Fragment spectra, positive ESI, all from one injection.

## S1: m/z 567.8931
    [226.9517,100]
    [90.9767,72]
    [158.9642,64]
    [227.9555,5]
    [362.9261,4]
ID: Likely inorganic or metal-containing ion. RT 707 s.

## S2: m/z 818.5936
    [184.0737,100] (C5H15NO4P+)
    [185.0766,10]
    [86.0967,10] (C5H12N+)
    [124.9998,5] (C2H6O4P+)
ID: Likely the lipid PC 36:2;O2 (C44H84NO10P, [M+H]+). RT 522 s.

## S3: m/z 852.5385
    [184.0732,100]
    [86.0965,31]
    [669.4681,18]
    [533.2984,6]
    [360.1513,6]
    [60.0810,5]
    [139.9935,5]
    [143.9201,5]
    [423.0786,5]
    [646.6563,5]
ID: Fragments with one fitting formula: 86.0965 C5H12N+, 60.0810 C3H10N+. RT 464 s.

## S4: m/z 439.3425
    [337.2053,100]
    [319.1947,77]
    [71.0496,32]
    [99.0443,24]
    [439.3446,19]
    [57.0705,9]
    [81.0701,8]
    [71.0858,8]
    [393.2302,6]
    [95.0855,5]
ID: Tentative composition C26H47O5+. This scan alone may not settle the call. Some main peaks are unassigned, so the spectrum may be mixed. RT 430 s.

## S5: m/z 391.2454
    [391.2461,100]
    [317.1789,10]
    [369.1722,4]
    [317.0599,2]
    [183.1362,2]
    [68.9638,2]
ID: Tentative composition C21H36NaO5+. RT 412 s.

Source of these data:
Species: Mus musculus
Instrument: Q Exactive
Method: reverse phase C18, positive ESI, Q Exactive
Material: esophagus
Extract: methanol-water (1:1)
Project: ABX 3D Mouse Plates 1-16
Tags: 3DMouse
Repository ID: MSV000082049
